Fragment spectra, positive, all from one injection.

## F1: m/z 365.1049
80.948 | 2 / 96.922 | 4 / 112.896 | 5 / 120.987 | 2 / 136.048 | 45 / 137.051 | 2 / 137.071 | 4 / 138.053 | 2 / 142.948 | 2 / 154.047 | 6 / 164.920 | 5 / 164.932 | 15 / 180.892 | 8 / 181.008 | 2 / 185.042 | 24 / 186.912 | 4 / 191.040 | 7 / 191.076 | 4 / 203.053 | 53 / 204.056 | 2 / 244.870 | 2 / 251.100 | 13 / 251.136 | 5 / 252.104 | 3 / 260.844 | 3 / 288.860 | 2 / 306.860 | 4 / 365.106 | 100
Ion C12H22NaO11+, likely [M+Na]+ of C12H22O11; structure open. It comes off at 0.3 min.

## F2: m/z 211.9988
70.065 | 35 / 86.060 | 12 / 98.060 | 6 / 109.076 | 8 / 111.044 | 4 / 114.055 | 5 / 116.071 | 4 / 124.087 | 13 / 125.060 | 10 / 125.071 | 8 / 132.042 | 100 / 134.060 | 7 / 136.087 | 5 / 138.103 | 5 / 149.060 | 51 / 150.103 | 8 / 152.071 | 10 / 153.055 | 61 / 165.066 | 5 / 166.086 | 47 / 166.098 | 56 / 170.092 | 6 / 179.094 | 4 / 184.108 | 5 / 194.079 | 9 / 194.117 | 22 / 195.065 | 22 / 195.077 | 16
Losses from the precursor: SO3 to 132.042. No confident formula. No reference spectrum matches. It comes off at 0.4 min.

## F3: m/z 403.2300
70.029 | 3 <C3H4NO+> / 70.065 | 25 <C4H8N+> / 73.028 | 3 <C3H5O2+> / 85.029 | 3 <C4H5O2+> / 86.096 | 8 <C5H12N+> / 110.060 | 11 <C6H8NO+> / 112.087 | 11 <C5H10N3+> / 114.066 | 25 <C4H8N3O+> / 115.086 | 6 <C5H11N2O+> / 116.070 | 3 / 134.060 | 8 <C8H8NO+> / 151.038 | 3 <C8H7O3+> / 152.071 | 3 <C8H10NO2+> / 158.092 | 3 <C6H12N3O2+> / 175.119 | 25 <C6H15N4O2+> / 199.119 | 2 <C8H15N4O2+> / 203.022 | 8 / 224.092 | 4 <C11H14NO4+ loss of C5H17N5O2> / 227.030 | 11 / 245.126 | 3 / 264.085 | 6 / 271.175 | 5 / 272.135 | 3 <C10H18N5O4+ loss of C6H13NO2> / 273.119 | 10 <C10H17N4O5+ loss of C6H14N2O> / 288.203 | 22 <C12H26N5O3+ loss of C4H5NO3> / 290.145 | 49 <C10H20N5O5+ loss of C6H11NO> / 386.204 | 8 <C16H28N5O6+ loss of NH3> / 403.230 | 100 <precursor>
Best ion formula, uncertain: C16H31N6O6+. It comes off at 0.6 min.
Possible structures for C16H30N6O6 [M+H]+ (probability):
- 31% isoleucylaspartylarginine, CCC(C)C(N)C(=O)NC(CC(=O)O)C(=O)NC(CCCN=C(N)N)C(=O)O
- 12% leucylaspartylarginine, CC(C)CC(N)C(=O)NC(CC(=O)O)C(=O)NC(CCCN=C(N)N)C(=O)O
- 4% Asp-Ile-Arg, CCC(C)C(NC(=O)C(N)CC(=O)O)C(=O)NC(CCCN=C(N)N)C(=O)O
- 4% aspartylleucylarginine, CC(C)CC(NC(=O)C(N)CC(=O)O)C(=O)NC(CCCN=C(N)N)C(=O)O
- 49% something else

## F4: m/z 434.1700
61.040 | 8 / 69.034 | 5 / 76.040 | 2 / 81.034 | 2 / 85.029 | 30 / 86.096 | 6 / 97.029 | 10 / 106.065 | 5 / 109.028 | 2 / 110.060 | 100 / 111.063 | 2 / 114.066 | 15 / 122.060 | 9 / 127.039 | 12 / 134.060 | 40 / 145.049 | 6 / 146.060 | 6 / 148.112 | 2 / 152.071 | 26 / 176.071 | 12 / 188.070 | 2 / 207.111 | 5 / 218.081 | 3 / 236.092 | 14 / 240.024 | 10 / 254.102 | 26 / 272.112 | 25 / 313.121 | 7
By mass alone: 152.071 C8H10NO2+, 127.039 C6H7O3+, 122.060 C7H8NO+, 114.066 C4H8N3O+, 110.060 C6H8NO+, 97.029 C5H5O2+, 86.096 C5H12N+, 85.029 C4H5O2+. Formula candidates: C16H28N5O7S+ (score 0.18, explains 100%). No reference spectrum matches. It comes off at 0.6 min.

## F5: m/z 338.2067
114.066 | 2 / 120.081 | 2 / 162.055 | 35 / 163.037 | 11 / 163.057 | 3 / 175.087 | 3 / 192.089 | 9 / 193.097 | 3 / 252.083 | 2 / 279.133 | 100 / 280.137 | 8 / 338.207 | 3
Losses from the precursor: C3H9N to 279.133. Formula candidates: C17H28N3O4+ (score 0.28, explains 71%). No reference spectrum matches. It comes off at 0.8 min.

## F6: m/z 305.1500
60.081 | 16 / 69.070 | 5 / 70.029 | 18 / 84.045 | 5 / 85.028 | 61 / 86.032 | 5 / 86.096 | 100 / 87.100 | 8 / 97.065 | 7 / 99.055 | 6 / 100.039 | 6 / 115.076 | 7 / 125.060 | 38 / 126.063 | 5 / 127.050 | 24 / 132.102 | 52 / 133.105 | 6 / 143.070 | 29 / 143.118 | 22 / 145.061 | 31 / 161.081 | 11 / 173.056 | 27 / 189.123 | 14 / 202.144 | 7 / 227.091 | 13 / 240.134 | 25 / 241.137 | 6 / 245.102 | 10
By mass alone: 173.056 C6H9N2O4+, 161.081 C7H13O4+, 145.061 C5H9N2O3+, 143.118 C7H15N2O+, 143.070 C7H11O3+, 132.102 C6H14NO2+, 127.050 C5H7N2O2+, 125.060 C7H9O2+, 115.076 C6H11O2+, 100.039 C4H6NO2+, 99.055 C4H7N2O+, 97.065 C6H9O+, 86.096 C5H12N+, 85.028 C4H5O2+, 70.029 C3H4NO+, 60.081 C3H10N+. Commonly read as 86.096 (leucine or isoleucine immonium), 85.028 (the acylcarnitine marker), though other structures fit. Formula candidates: C16H21N2O4+ (score 0.16, explains 84%). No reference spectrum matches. It comes off at 0.8 min.

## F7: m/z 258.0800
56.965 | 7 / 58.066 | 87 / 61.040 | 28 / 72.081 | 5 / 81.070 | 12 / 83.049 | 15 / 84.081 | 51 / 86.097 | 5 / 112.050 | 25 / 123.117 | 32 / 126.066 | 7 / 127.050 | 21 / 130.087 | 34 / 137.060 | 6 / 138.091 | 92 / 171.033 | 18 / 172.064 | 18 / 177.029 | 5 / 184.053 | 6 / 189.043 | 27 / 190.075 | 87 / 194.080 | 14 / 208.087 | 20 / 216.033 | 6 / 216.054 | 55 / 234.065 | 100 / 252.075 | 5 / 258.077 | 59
By mass alone: 138.091 C8H12NO+, 130.087 C6H12NO2+, 123.117 C9H15+, 86.097 C5H12N+, 84.081 C5H10N+, 83.049 C5H7O+, 81.070 C6H9+, 72.081 C4H10N+, 58.066 C3H8N+. Commonly read as 84.081 (lysine or pipecolate immonium), though other structures fit. No confident formula. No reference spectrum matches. It comes off at 0.9 min.

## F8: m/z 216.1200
61.040 | 17 / 69.070 | 14 <C5H9+ loss of C5H9NO4> / 70.065 | 13 <C4H8N+ loss of C6H10O4> / 72.081 | 76 <C4H10N+ loss of C6H8O4> / 76.040 | 59 <C2H6NO2+ loss of C8H12O2> / 81.034 | 38 <C5H5O+ loss of C5H13NO3> / 81.070 | 26 <C6H9+ loss of C4H9NO4> / 89.964 | 13 / 93.070 | 13 <C7H9+ loss of C3H9NO4> / 95.049 | 14 <C6H7O+ loss of C4H11NO3> / 95.086 | 95 <C7H11+ loss of C3H7NO4> / 99.080 | 100 <C6H11O+ loss of C4H7NO3> / 109.065 | 15 <C7H9O+ loss of C3H9NO3> / 121.065 | 20 <C8H9O+ loss of C2H9NO3> / 123.080 | 34 <C8H11O+ loss of C2H7NO3> / 130.086 | 16 <C6H12NO2+ loss of C4H6O2> / 135.080 | 15 <C9H11O+ loss of CH7NO3> / 137.060 | 18 <C8H9O2+ loss of C2H9NO2> / 144.081 | 13 <C10H10N+ loss of H8O4> / 149.997 | 17 / 151.076 | 23 <C9H11O2+ loss of CH7NO2> / 152.071 | 12 <C8H10NO2+ loss of C2H8O2> / 152.107 | 36 <C9H14NO+ loss of CH2O2 + H2O> / 153.091 | 12 <C9H13O2+ loss of CH5NO2> / 155.070 | 28 <C8H11O3+ loss of C2H7NO> / 163.076 | 17 <C10H11O2+ loss of 2 H2O + NH3> / 198.113 | 29 <C10H16NO3+ loss of H2O> / 200.128 | 13
Ion C10H18NO4+, likely [M+H]+ of C10H17NO4; structure open. It comes off at 0.9 min.

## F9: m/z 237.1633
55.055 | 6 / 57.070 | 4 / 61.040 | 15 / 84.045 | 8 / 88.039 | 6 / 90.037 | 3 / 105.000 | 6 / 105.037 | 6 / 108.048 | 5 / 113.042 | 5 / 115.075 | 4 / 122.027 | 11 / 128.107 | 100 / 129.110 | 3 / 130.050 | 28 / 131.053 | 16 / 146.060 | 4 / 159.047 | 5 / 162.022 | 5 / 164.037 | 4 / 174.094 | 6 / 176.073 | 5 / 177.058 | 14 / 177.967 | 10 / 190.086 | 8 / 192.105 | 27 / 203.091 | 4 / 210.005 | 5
Losses from the precursor: C2H7N to 192.105. By mass alone: 55.055 C4H7+. No confident formula. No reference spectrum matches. It comes off at 0.9 min.

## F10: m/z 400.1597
58.066 | 18 <C3H8N+> / 70.065 | 6 <C4H8N+> / 76.076 | 64 <C3H10NO+> / 100.076 | 10 <C5H10NO+> / 107.049 | 10 <C7H7O+> / 114.066 | 100 / 129.066 | 4 / 130.050 | 11 <C5H8NO3+> / 141.018 | 7 <C6H5O4+> / 147.077 | 6 / 169.133 | 6 / 188.071 | 19 <C11H10NO2+> / 206.117 | 18 <C12H16NO2+ loss of C6H10O7> / 207.051 | 5 / 211.058 | 7 / 223.094 | 7 / 224.128 | 60 <C12H18NO3+ loss of C6H8O6> / 238.004 | 9 / 239.033 | 6 / 254.011 | 6 / 256.014 | 7 / 257.045 | 7 / 269.149 | 6 / 271.037 | 11 / 287.160 | 13 / 295.097 | 6 / 296.032 | 5 / 382.150 | 15 <C18H24NO8+ loss of H2O>
Best ion formula, uncertain: C18H26NO9+. It comes off at 1.0 min.

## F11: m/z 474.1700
61.040 | 11 / 114.066 | 3 / 126.055 | 2 / 132.044 | 6 <C8H6NO+> / 151.039 | 8 <C8H7O3+> / 188.070 | 20 <C11H10NO2+> / 203.071 | 12 <C12H11O3+> / 205.097 | 7 <C11H13N2O2+> / 221.082 | 5 / 239.091 | 10 <C12H15O5+> / 248.054 | 2 / 259.120 | 5 <C13H15N4O2+> / 297.137 | 3 / 302.125 | 6 <C14H16N5O3+ loss of C6H8N2O4> / 345.131 | 100 <C15H17N6O4+ loss of C5H7NO3> / 346.133 | 6 / 474.174 | 3 <precursor>
Tentatively Folinic acid, Nc1nc(=O)c2c([nH]1)NCC(CNc1ccc(C(=O)NC(CCC(=O)O)C(=O)O)cc1)N2C=O (C20H23N7O7, [M+H]+). It comes off at 1.0 min.
Possible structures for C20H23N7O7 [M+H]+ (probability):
- 54% Folinic acid, Nc1nc(=O)c2c([nH]1)NCC(CNc1ccc(C(=O)NC(CCC(=O)O)C(=O)O)cc1)N2C=O
- 15% CN1C(=O)c2nc(N)nc(=O)n2CC1CNc1ccc(C(=O)NC(CCC(=O)O)C(=O)O)cc1
- 5% 10-Formyltetrahydrofolate, Nc1nc2c(c(=O)[nH]1)NC(CN(C=O)c1ccc(C(=O)NC(CCC(=O)O)C(=O)O)cc1)CN2
- 5% Nc1nc(O)c2c(n1)NC(CNc1ccc(C(=O)NC(CCC(=O)O)C(=O)O)cc1)CN2C=O
- 21% something else

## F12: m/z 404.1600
61.040 | 30 / 69.034 | 4 <C4H5O+> / 73.029 | 8 <C3H5O2+> / 81.034 | 3 / 85.028 | 25 <C4H5O2+> / 97.029 | 8 <C5H5O2+> / 110.060 | 100 <C6H8NO+> / 122.060 | 8 <C7H8NO+> / 127.039 | 4 <C6H7O3+> / 133.065 | 19 <C9H9O+> / 134.060 | 35 <C8H8NO+> / 146.060 | 8 <C9H8NO+> / 149.060 | 8 <C9H9O2+> / 151.075 | 3 / 152.071 | 12 <C8H10NO2+> / 160.076 | 3 / 164.070 | 8 <C9H10NO2+> / 169.050 | 9 <C8H9O4+> / 176.070 | 4 / 188.070 | 15 <C11H10NO2+> / 193.086 | 21 <C11H13O3+> / 206.080 | 13 <C11H12NO3+ loss of C12H10N2O> / 209.082 | 6 <C11H13O4+ loss of C12H9N3> / 210.084 | 8 / 224.092 | 21 <C11H14NO4+ loss of C12H8N2> / 242.102 | 25 / 272.112 | 8 / 344.994 | 3
Best ion formula, uncertain: C23H22N3O4+. It comes off at 1.0 min.

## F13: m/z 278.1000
61.040 | 13 / 82.065 | 14 <C5H8N+ loss of C7H9NaO5> / 84.045 | 5 <C4H6NO+ loss of C8H11NaO4> / 84.081 | 6 <C5H10N+ loss of C7H7NaO5> / 85.029 | 13 <C4H5O2+ loss of C8H12NNaO3> / 93.070 | 10 <C7H9+ loss of C5H8NNaO5> / 114.066 | 68 / 120.011 | 6 / 120.081 | 14 <C8H10N+ loss of C4H7NaO5> / 121.065 | 6 <C8H9O+ loss of C4H8NNaO4> / 122.027 | 14 / 127.037 | 81 <C4H8NaO3+ loss of C8H9NO2> / 128.071 | 100 <C6H10NO2+ loss of C6H7NaO3> / 129.075 | 11 / 130.050 | 11 <C5H8NO3+ loss of C7H9NaO2> / 132.066 | 13 <C5H10NO3+ loss of C7H7NaO2> / 146.060 | 15 <C9H8NO+ loss of C3H9NaO4> / 151.076 | 6 <C9H11O2+ loss of C3H6NNaO3> / 162.022 | 31 / 164.038 | 5 / 174.053 | 38 <C8H9NNaO2+ loss of C4H8O3> / 188.070 | 28 <C11H10NO2+ loss of CH7NaO3> / 189.075 | 5 / 189.100 | 11 / 231.114 | 11 / 251.082 | 6 / 260.098 | 5 / 278.103 | 16 <precursor>
Best ion formula, uncertain: C12H17NNaO5+. It comes off at 1.1 min.

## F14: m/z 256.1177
71.049 | 8 <C4H7O+ loss of C8H11NO4> / 75.044 | 7 <C3H7O2+ loss of C9H11NO3> / 82.065 | 12 <C5H8N+ loss of C7H10O5> / 83.049 | 5 <C5H7O+ loss of C7H11NO4> / 84.081 | 33 <C5H10N+ loss of C7H8O5> / 85.029 | 14 <C4H5O2+ loss of C8H13NO3> / 101.060 | 7 <C5H9O2+ loss of C7H9NO3> / 106.065 | 7 <C7H8N+ loss of C5H10O5> / 110.060 | 100 <C6H8NO+ loss of C6H10O4> / 120.044 | 7 <C7H6NO+ loss of C5H12O4> / 122.060 | 27 <C7H8NO+ loss of C5H10O4> / 126.091 | 13 <C7H12NO+ loss of C5H6O4> / 134.060 | 45 <C8H8NO+ loss of C4H10O4> / 146.060 | 10 <C9H8NO+ loss of C3H10O4> / 150.091 | 17 <C9H12NO+ loss of C3H6O4> / 152.071 | 12 <C8H10NO2+ loss of C4H8O3> / 160.076 | 5 <C10H10NO+ loss of C2H8O4> / 162.055 | 6 <C9H8NO2+ loss of C3H10O3> / 164.071 | 12 <C9H10NO2+ loss of C3H8O3> / 167.118 | 36 / 168.122 | 6 / 176.071 | 25 <C10H10NO2+ loss of C2H8O3> / 202.086 | 8 <C12H12NO2+ loss of 3 H2O> / 209.129 | 24 / 210.132 | 7 / 213.123 | 6 / 220.096 | 8 <C12H14NO3+ loss of 2 H2O> / 238.107 | 14 <C12H16NO4+ loss of H2O>
Tentatively 2-(4-hydroxyanilino)-6-methyloxane-3,4,5-triol, CC1OC(Nc2ccc(O)cc2)C(O)C(O)C1O or a related isomer (C12H17NO5, [M+H]+). It comes off at 1.1 min.
Possible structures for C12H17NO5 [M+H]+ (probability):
- 13% 2-(4-hydroxyanilino)-6-methyloxane-3,4,5-triol, CC1OC(Nc2ccc(O)cc2)C(O)C(O)C1O
- 13% 4-aminophenyl alpha-fucoside, CC1OC(Oc2ccc(N)cc2)C(O)C(O)C1O
- 74% something else

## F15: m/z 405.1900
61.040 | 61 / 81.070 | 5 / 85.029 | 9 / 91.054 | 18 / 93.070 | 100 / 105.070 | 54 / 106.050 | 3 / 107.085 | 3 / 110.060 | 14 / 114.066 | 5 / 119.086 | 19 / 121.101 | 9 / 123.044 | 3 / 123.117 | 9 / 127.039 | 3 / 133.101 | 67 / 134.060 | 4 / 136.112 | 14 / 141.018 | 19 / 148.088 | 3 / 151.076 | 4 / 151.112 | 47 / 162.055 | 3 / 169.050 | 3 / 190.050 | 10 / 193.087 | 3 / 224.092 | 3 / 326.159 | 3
By mass alone: 151.112 C10H15O+, 141.018 C6H5O4+, 136.112 C9H14N+, 133.101 C10H13+, 123.117 C9H15+, 121.101 C9H13+, 119.086 C9H11+, 110.060 C6H8NO+, 105.070 C8H9+, 93.070 C7H9+, 91.054 C7H7+, 85.029 C4H5O2+. Commonly read as 91.054 (benzyl or tropylium), though other structures fit. No confident formula. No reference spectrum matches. It comes off at 1.1 min.

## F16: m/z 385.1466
73.065 | 5 <C4H9O+> / 85.029 | 6 <C4H5O2+> / 91.054 | 36 <C7H7+> / 93.070 | 5 <C7H9+> / 100.075 | 10 / 119.086 | 83 <C9H11+> / 120.089 | 6 / 132.045 | 5 / 136.112 | 100 / 137.116 | 6 / 146.061 | 6 / 151.075 | 16 <C9H11O2+> / 156.043 | 4 / 162.055 | 50 / 163.059 | 11 / 169.133 | 4 / 190.051 | 11 / 191.104 | 25 <C10H16NaO2+ loss of C6H10O7> / 192.066 | 15 / 199.022 | 12 <C6H8NaO6+ loss of C10H18O3> / 208.060 | 10 / 209.084 | 4 / 209.115 | 92 <C10H18NaO3+ loss of C6H8O6> / 210.115 | 14 / 210.161 | 4 / 217.033 | 3 / 367.137 | 4 <C16H24NaO8+ loss of H2O> / 385.147 | 74 <precursor>
Ion C16H26NaO9+, likely [M+Na]+ of C16H26O9; structure open. This ion alone may not settle the call. It comes off at 1.2 min.

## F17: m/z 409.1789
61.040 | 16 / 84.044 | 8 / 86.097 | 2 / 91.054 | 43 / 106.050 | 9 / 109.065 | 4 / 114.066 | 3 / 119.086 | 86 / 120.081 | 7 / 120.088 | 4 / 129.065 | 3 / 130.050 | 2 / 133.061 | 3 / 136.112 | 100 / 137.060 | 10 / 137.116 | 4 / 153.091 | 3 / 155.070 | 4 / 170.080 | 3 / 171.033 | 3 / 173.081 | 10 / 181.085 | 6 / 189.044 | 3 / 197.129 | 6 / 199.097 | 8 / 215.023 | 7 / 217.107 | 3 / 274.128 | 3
By mass alone: 136.112 C9H14N+, 120.081 C8H10N+, 119.086 C9H11+, 106.050 C3H8NO3+, 91.054 C7H7+, 84.044 C4H6NO+. Commonly read as 91.054 (benzyl or tropylium), though other structures fit. Formula candidates: C20H29N2O5S+ (score 0.30, explains 90%). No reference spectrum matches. It comes off at 1.2 min.

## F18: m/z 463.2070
91.054 | 49 <C7H7+> / 110.060 | 10 <C6H8NO+> / 114.066 | 2 / 119.086 | 92 <C9H11+> / 120.089 | 4 / 136.112 | 100 <C9H14N+> / 137.116 | 3 / 152.071 | 25 <C8H10NO2+> / 209.081 | 3
Best ion formula, uncertain: C23H31N2O8+. It comes off at 1.2 min.
Possible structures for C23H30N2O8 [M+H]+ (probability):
- 46% C=CC(CCC=CCC(NC(=O)OC(C)(C)C)C(=O)OC)OC(=O)c1ccc([N+](=O)[O-])cc1
- 54% something else

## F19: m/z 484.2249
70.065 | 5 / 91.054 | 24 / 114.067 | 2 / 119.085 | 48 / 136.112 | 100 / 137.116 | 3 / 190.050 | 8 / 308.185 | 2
By mass alone: 136.112 C9H14N+, 119.085 C9H11+, 91.054 C7H7+, 70.065 C4H8N+. Commonly read as 91.054 (benzyl or tropylium), though other structures fit. Formula candidates: C20H35N3NaO9+ (score 0.10, explains 88%). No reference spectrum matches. It comes off at 1.2 min.

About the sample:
Organism: Homo sapiens
Mass spectrometer: Q Exactive
Study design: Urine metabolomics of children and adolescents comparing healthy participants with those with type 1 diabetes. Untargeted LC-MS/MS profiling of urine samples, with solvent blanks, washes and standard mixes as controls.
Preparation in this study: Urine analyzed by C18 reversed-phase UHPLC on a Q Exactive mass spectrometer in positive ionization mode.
This injection: material: urine; clinical group: healthy; method: C18 RP-UHPLC positive mode, Q Exactive
Dataset: SEED Grants - - Urine
Accession: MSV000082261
